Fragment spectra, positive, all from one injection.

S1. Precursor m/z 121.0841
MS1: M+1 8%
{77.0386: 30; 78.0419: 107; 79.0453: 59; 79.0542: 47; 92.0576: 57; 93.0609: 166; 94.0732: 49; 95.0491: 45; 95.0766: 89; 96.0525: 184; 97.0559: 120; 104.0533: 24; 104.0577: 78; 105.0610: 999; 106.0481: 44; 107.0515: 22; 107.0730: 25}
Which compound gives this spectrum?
Composition C8H10N+; not identified further. What was isolated is the M+1 isotope of that ion. Retention 4.2 min. Energy setting: 35.

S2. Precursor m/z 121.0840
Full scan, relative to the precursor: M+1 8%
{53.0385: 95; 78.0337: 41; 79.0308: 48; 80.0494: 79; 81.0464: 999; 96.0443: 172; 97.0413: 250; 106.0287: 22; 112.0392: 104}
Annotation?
Composition C8H10N+; not identified further. What was isolated is the M+1 isotope of that ion. Retention 4.2 min. Energy setting: 35.

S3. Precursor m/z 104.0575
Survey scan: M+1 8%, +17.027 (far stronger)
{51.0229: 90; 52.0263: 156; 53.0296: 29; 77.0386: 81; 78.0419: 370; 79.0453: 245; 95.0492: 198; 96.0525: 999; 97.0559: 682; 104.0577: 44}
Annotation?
No confident match or formula. Retention 4.2 min. Energy setting: 35.

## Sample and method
Organism or sample type: Homo sapiens
Acquired on: Thermo Orbitrap Fusion Lumos Tribrid
Clinical group: leukemia
Material: pre-infusion CD19 CAR-T cells
Method: reversed-phase positive mode
Sample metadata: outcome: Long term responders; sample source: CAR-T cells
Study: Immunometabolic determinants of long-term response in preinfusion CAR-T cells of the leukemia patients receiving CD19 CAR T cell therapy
